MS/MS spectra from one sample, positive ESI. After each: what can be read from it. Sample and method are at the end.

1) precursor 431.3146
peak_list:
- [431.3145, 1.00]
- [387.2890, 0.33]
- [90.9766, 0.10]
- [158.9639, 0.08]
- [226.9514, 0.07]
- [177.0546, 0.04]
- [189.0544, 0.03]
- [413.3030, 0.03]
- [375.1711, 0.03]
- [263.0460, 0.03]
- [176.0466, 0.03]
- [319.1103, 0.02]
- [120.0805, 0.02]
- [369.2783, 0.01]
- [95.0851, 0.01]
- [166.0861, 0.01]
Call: Tentative composition C27H43O4+. It comes off at 6.7 min.
Assigned peaks: m/z 177.0546 C10H9O3+ | m/z 189.0544 C11H9O3+ | m/z 387.2890 C25H39O3+ | m/z 413.3030 C27H41O3+ | m/z 431.3145 precursor

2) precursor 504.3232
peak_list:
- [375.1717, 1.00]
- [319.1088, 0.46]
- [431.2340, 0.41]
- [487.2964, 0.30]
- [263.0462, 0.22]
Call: Tentatively CC(C)(C)c1cc2c(c(C(C)(C)C)c1)OP(=O)(O)Oc1c(cc(C(C)(C)C)cc1C(C)(C)C)C2 (C29H43O4P, [M+NH4]+). It comes off at 6.7 min.
Ranked candidates for C29H43O4P [M+NH4]+: CC(C)(C)c1cc2c(c(C(C)(C)C)c1)OP(=O)(O)Oc1c(cc(C(C)(C)C)cc1C(C)(C)C)C2, p=0.63 | not listed, p=0.37
Assigned peaks: m/z 263.0462 C13H12O4P+ | m/z 319.1088 C17H20O4P+ | m/z 375.1717 C21H28O4P+ | m/z 431.2340 C25H36O4P+ | m/z 487.2964 C29H44O4P+

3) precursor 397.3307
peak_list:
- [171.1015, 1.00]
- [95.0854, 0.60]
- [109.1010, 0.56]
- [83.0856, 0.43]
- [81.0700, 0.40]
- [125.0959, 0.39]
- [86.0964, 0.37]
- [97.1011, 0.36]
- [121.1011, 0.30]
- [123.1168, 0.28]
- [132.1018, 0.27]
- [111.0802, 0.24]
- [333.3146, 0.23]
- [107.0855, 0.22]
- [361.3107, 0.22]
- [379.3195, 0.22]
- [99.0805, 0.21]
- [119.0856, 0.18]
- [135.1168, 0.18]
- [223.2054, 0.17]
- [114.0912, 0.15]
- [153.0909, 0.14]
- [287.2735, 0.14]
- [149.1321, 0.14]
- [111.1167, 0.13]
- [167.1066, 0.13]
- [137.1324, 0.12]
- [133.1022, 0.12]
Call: Neutral losses: H2O to 379.3195, 2 H2O to 361.3107, CH2O2 + H2O to 333.3146. Low-mass fragments fit 171.1015 C9H15O3+, 149.1321 C11H17+, 137.1324 C10H17+, 135.1168 C10H15+, 132.1018 C6H14NO2+, 125.0959 C8H13O+, 123.1168 C9H15+, 121.1011 C9H13+, 119.0856 C9H11+, 114.0912 C6H12NO+, 111.1167 C8H15+, 111.0802 C7H11O+, 109.1010 C8H13+, 107.0855 C8H11+, 99.0805 C6H11O+, 97.1011 C7H13+, 95.0854 C7H11+, 86.0964 C5H12N+, 83.0856 C6H11+, 81.0700 C6H9+. Possible markers: 86.0964 (leucine or isoleucine immonium). Formula: undetermined. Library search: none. It comes off at 6.8 min.

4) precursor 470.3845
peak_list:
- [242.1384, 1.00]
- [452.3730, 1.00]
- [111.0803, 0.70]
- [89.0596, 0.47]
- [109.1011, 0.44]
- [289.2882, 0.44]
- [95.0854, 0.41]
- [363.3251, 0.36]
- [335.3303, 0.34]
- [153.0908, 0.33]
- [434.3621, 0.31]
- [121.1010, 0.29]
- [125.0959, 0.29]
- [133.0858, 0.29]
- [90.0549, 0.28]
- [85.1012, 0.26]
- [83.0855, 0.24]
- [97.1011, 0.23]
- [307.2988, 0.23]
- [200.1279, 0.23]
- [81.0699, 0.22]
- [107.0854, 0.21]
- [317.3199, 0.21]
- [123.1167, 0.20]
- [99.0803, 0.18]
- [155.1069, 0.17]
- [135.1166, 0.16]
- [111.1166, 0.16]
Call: Neutral losses: H2O to 452.3730. Low-mass fragments fit 155.1069 C9H15O2+, 135.1166 C10H15+, 133.0858 C6H13O3+, 125.0959 C8H13O+, 123.1167 C9H15+, 121.1010 C9H13+, 111.1166 C8H15+, 111.0803 C7H11O+, 109.1011 C8H13+, 107.0854 C8H11+, 99.0803 C6H11O+, 97.1011 C7H13+, 95.0854 C7H11+, 90.0549 C3H8NO2+, 89.0596 C4H9O2+, 85.1012 C6H13+, 83.0855 C6H11+, 81.0699 C6H9+. Possible markers: 133.0858 (polyethylene glycol unit), 89.0596 (polyethylene glycol unit). Formula: undetermined. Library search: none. It comes off at 6.8 min.

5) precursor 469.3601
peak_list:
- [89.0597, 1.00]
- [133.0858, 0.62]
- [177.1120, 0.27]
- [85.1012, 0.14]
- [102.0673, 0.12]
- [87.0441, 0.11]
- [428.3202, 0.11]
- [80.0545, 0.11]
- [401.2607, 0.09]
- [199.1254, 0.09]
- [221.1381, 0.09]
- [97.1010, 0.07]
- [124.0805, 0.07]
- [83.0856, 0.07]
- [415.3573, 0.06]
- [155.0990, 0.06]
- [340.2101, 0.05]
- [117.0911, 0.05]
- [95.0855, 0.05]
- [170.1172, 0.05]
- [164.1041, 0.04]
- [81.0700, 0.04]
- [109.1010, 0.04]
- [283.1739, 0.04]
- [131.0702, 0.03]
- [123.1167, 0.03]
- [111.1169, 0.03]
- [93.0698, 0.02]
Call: Low-mass fragments fit 133.0858 C6H13O3+, 117.0911 C6H13O2+, 97.1010 C7H13+, 89.0597 C4H9O2+, 87.0441 C4H7O2+, 85.1012 C6H13+, 83.0856 C6H11+. Possible markers: 133.0858 (polyethylene glycol unit), 89.0597 (polyethylene glycol unit). Formula: undetermined. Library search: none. It comes off at 6.8 min.

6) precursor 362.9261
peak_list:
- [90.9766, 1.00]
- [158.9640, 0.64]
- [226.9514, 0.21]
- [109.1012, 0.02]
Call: Reads as inorganic or metal-containing ion. It comes off at 6.8 min.

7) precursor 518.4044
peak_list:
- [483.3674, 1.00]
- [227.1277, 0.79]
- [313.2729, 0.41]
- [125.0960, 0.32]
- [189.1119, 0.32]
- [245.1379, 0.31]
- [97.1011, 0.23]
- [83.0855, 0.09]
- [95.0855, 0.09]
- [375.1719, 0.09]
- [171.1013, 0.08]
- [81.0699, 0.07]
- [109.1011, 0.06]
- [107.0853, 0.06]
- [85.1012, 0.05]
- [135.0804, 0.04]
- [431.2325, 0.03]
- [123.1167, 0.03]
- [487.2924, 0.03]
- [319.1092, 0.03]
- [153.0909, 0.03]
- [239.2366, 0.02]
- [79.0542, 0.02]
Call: Tentative composition C28H56NO7+. It comes off at 6.8 min.
Assigned peaks: m/z 81.0699 C6H9+ | m/z 83.0855 C6H11+ | m/z 85.1012 C6H13+ | m/z 95.0855 C7H11+ | m/z 97.1011 C7H13+ | m/z 107.0853 C8H11+ | m/z 109.1011 C8H13+ | m/z 125.0960 C8H13O+ | m/z 171.1013 C9H15O3+ | m/z 189.1119 C9H17O4+ | m/z 227.1277 C12H19O4+ | m/z 245.1379 C12H21O5+ | m/z 313.2729 C19H37O3+ | m/z 483.3674 C28H51O6+

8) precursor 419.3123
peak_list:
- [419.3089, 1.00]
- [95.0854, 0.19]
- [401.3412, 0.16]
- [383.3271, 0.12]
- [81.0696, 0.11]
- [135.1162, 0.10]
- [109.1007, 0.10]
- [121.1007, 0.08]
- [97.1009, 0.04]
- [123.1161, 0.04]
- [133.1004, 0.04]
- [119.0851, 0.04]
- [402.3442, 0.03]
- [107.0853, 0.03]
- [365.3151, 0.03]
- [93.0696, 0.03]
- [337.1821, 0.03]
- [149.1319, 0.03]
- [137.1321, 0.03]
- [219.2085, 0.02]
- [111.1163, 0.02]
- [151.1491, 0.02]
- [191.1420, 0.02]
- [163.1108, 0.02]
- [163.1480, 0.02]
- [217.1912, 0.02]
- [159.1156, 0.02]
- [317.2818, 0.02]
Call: Low-mass fragments fit 163.1480 C12H19+, 149.1319 C11H17+, 137.1321 C10H17+, 135.1162 C10H15+, 133.1004 C10H13+, 123.1161 C9H15+, 121.1007 C9H13+, 119.0851 C9H11+, 111.1163 C8H15+, 109.1007 C8H13+, 107.0853 C8H11+, 97.1009 C7H13+, 95.0854 C7H11+, 93.0696 C7H9+, 81.0696 C6H9+. Formula: undetermined. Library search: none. It comes off at 6.8 min.

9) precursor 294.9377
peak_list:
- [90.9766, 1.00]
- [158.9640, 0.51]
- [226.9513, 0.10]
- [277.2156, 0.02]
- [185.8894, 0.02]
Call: Reads as inorganic or metal-containing ion. It comes off at 6.9 min.

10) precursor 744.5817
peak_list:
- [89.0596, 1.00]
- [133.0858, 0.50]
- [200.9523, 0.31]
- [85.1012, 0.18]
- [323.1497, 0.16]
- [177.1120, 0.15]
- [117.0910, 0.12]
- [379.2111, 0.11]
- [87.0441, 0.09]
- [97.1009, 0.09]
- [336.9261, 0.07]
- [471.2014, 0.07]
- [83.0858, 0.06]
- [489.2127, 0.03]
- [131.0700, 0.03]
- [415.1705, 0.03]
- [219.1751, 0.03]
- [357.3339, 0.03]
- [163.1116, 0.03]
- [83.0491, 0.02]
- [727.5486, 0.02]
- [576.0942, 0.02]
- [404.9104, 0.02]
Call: [M+NH4]+ of C38H78O12; a weak lead is CCCCCCCCCCCCCCCCOCCOCCOCCOCCOCCOCCOCCOCCOCCOCCOCCO or something close to it. Likely class: Organooxygen compounds. It comes off at 6.9 min.
Ranked candidates for C38H78O12 [M+NH4]+: CCCCCCCCCCCCCCCCOCCOCCOCCOCCOCCOCCOCCOCCOCCOCCOCCO, p=0.60 | not listed, p=0.40
Assigned peaks: m/z 83.0858 C6H11+ | m/z 85.1012 C6H13+ | m/z 87.0441 C4H7O2+ | m/z 89.0596 C4H9O2+ | m/z 97.1009 C7H13+ | m/z 117.0910 C6H13O2+ | m/z 133.0858 C6H13O3+ | m/z 177.1120 C8H17O4+ | m/z 323.1497 C17H23O6+ | m/z 379.2111 C21H31O6+

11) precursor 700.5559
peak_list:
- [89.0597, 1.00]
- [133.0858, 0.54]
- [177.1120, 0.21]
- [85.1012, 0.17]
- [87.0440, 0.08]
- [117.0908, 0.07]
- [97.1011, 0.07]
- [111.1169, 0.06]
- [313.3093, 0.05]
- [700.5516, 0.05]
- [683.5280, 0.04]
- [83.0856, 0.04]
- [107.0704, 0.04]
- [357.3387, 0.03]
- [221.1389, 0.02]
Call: [M+NH4]+ of C36H74O11; a weak lead is CCCCCCCCCCCCCCCCOCCOCCOCCOCCOCCOCCOCCOCCOCCOCCO or something close to it. Likely class: Organooxygen compounds. It comes off at 6.9 min.
Ranked candidates for C36H74O11 [M+NH4]+: CCCCCCCCCCCCCCCCOCCOCCOCCOCCOCCOCCOCCOCCOCCOCCO, p=0.51 | not listed, p=0.49
Assigned peaks: m/z 85.1012 C6H13+ | m/z 87.0440 C4H7O2+ | m/z 89.0597 C4H9O2+ | m/z 97.1011 C7H13+ | m/z 111.1169 C8H15+ | m/z 117.0908 C6H13O2+ | m/z 133.0858 C6H13O3+ | m/z 177.1120 C8H17O4+ | m/z 313.3093 C20H41O2+ | m/z 683.5280 C36H75O11+ | m/z 700.5516 precursor

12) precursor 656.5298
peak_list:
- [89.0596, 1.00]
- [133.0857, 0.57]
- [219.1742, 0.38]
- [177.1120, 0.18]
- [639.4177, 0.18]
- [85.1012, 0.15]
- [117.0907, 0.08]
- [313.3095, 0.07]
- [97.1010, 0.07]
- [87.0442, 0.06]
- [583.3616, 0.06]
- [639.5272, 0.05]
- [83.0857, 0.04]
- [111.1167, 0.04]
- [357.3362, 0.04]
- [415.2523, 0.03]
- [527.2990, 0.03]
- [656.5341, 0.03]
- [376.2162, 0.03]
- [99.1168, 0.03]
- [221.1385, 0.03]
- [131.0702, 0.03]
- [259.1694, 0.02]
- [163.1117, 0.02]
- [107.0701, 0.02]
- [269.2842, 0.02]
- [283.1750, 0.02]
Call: [M+NH4]+ of C34H70O10; a weak lead is CCCCCCCCCCCCCCCCOCCOCCOCCOCCOCCOCCOCCOCCOCCO or something close to it. Likely class: Organooxygen compounds. It comes off at 6.9 min.
Ranked candidates for C34H70O10 [M+NH4]+: CCCCCCCCCCCCCCCCOCCOCCOCCOCCOCCOCCOCCOCCOCCO, p=0.64 | not listed, p=0.36
Assigned peaks: m/z 83.0857 C6H11+ | m/z 85.1012 C6H13+ | m/z 87.0442 C4H7O2+ | m/z 97.1010 C7H13+ | m/z 111.1167 C8H15+ | m/z 117.0907 C6H13O2+ | m/z 219.1742 C15H23O+ | m/z 313.3095 C20H41O2+ | m/z 656.5341 precursor

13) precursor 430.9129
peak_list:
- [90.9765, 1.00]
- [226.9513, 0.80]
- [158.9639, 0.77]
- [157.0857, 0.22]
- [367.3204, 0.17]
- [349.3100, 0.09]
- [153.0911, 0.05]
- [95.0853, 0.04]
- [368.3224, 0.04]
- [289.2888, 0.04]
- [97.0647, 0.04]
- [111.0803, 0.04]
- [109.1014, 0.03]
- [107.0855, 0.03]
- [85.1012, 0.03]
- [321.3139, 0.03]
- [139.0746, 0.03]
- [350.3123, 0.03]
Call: Reads as inorganic or metal-containing ion. It comes off at 6.9 min.

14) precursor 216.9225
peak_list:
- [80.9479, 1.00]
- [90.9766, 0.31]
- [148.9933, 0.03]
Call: Likely salt cluster ion: C2H2O4ClNa4+. It comes off at 7.0 min.

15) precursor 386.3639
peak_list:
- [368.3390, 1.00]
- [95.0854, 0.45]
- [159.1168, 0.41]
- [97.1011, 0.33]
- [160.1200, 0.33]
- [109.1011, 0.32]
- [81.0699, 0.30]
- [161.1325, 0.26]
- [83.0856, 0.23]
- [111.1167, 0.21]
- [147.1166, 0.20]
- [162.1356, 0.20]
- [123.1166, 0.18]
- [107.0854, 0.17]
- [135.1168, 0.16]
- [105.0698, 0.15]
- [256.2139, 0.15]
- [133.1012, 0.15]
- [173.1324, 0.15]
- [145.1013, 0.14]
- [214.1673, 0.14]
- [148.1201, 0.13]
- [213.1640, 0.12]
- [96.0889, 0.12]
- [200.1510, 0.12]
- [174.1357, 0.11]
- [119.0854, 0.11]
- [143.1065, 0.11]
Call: Tentative composition C23H48NO3+. This scan alone may not settle the call. It comes off at 7.0 min.
Assigned peaks: m/z 81.0699 C6H9+ | m/z 83.0856 C6H11+ | m/z 95.0854 C7H11+ | m/z 97.1011 C7H13+ | m/z 105.0698 C8H9+ | m/z 107.0854 C8H11+ | m/z 109.1011 C8H13+ | m/z 111.1167 C8H15+ | m/z 119.0854 C9H11+ | m/z 123.1166 C9H15+ | m/z 133.1012 C10H13+ | m/z 135.1168 C10H15+ | m/z 143.1065 C8H15O2+ | m/z 145.1013 C11H13+ | m/z 147.1166 C11H15+ | m/z 159.1168 C12H15+ | m/z 161.1325 C12H17+ | m/z 173.1324 C13H17+

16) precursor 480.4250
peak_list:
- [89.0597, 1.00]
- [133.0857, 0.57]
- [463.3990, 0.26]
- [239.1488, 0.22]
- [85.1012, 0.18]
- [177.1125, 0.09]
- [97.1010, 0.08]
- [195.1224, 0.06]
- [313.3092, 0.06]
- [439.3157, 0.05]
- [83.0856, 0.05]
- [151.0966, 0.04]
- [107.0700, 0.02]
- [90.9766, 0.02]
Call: [M+NH4]+ of C26H54O6; a weak lead is 2-[2-[2-[2-(2-hexadecoxyethoxy)ethoxy]ethoxy]ethoxy]ethanol, CCCCCCCCCCCCCCCCOCCOCCOCCOCCOCCO or something close to it. It comes off at 7.0 min.
Ranked candidates for C26H54O6 [M+NH4]+: 2-[2-[2-[2-(2-hexadecoxyethoxy)ethoxy]ethoxy]ethoxy]ethanol, CCCCCCCCCCCCCCCCOCCOCCOCCOCCOCCO, p=0.69 | not listed, p=0.31
Assigned peaks: m/z 83.0856 C6H11+ | m/z 85.1012 C6H13+ | m/z 97.1010 C7H13+ | m/z 151.0966 C6H15O4+ | m/z 195.1224 C8H19O5+ | m/z 239.1488 C10H23O6+ | m/z 463.3990 C26H55O6+

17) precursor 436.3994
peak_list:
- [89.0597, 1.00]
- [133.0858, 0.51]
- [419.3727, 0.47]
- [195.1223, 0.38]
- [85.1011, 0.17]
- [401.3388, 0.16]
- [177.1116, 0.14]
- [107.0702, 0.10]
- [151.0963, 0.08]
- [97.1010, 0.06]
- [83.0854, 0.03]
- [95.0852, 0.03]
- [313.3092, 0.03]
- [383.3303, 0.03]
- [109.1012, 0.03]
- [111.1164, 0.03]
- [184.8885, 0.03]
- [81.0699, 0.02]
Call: [M+NH4]+ of C24H50O5; probably 2-[2-[2-(2-hexadecoxyethoxy)ethoxy]ethoxy]ethanol, CCCCCCCCCCCCCCCCOCCOCCOCCOCCO or a near isomer. It comes off at 7.0 min.
Ranked candidates for C24H50O5 [M+NH4]+: 2-[2-[2-(2-hexadecoxyethoxy)ethoxy]ethoxy]ethanol, CCCCCCCCCCCCCCCCOCCOCCOCCOCCO, p=0.72 | not listed, p=0.28
Assigned peaks: m/z 85.1011 C6H13+ | m/z 97.1010 C7H13+ | m/z 107.0702 C4H11O3+ | m/z 151.0963 C6H15O4+ | m/z 195.1223 C8H19O5+ | m/z 419.3727 C24H51O5+

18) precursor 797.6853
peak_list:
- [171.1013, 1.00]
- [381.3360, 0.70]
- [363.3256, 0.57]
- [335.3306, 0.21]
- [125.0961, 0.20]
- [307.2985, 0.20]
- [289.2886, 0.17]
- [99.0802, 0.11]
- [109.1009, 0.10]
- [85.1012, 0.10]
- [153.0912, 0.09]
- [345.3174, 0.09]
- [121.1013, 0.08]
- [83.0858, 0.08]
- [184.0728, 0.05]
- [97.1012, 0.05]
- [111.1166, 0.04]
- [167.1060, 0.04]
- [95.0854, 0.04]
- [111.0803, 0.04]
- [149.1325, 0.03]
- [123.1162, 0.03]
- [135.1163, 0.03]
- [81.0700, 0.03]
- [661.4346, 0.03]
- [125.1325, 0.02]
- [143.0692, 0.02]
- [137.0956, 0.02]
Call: Tentative composition C48H93O8+. It comes off at 7.1 min.
Assigned peaks: m/z 83.0858 C6H11+ | m/z 85.1012 C6H13+ | m/z 97.1012 C7H13+ | m/z 99.0802 C6H11O+ | m/z 109.1009 C8H13+ | m/z 111.1166 C8H15+ | m/z 121.1013 C9H13+ | m/z 125.0961 C8H13O+ | m/z 153.0912 C9H13O2+ | m/z 167.1060 C10H15O2+ | m/z 171.1013 C9H15O3+ | m/z 289.2886 C21H37+ | m/z 307.2985 C21H39O+ | m/z 335.3306 C23H43O+ | m/z 363.3256 C24H43O2+ | m/z 381.3360 C24H45O3+

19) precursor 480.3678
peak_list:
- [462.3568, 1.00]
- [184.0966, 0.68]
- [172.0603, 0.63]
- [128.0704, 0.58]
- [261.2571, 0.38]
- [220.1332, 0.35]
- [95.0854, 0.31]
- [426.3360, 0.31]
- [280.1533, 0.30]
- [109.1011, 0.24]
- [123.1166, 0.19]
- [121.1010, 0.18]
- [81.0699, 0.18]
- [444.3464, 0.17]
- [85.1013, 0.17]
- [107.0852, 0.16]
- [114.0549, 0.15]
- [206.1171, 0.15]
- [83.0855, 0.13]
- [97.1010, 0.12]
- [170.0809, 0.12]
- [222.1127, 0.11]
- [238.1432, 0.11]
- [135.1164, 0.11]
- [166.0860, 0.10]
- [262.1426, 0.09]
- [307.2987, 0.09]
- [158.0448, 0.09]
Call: C28H50NO5+; most likely C28H49NO5 as [M+H]+. No structure assigned. It comes off at 7.2 min.
Assigned peaks: m/z 81.0699 C6H9+ | m/z 83.0855 C6H11+ | m/z 85.1013 C6H13+ | m/z 95.0854 C7H11+ | m/z 97.1010 C7H13+ | m/z 107.0852 C8H11+ | m/z 109.1011 C8H13+ | m/z 114.0549 C5H8NO2+ | m/z 121.1010 C9H13+ | m/z 123.1166 C9H15+ | m/z 128.0704 C6H10NO2+ | m/z 135.1164 C10H15+ | m/z 158.0448 C6H8NO4+ | m/z 166.0860 C9H12NO2+ | m/z 170.0809 C8H12NO3+ | m/z 172.0603 C7H10NO4+ | m/z 184.0966 C9H14NO3+ | m/z 206.1171 C12H16NO2+ | m/z 220.1332 C13H18NO2+ | m/z 222.1127 C12H16NO3+ | m/z 238.1432 C13H20NO3+ | m/z 261.2571 C19H33+ | m/z 262.1426 C15H20NO3+ | m/z 280.1533 C15H22NO4+ | m/z 307.2987 C21H39O+ | m/z 426.3360 C28H44NO2+ | m/z 444.3464 C28H46NO3+ | m/z 462.3568 C28H48NO4+

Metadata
Species: Homo sapiens
MS platform: Q Exactive
This injection: extract: methanol-water (1:1); clinical group: no disease reported; method: C18 reverse phase, ESI positive, Q Exactive; material: tooth powder
Title: phase2 1000 teeth
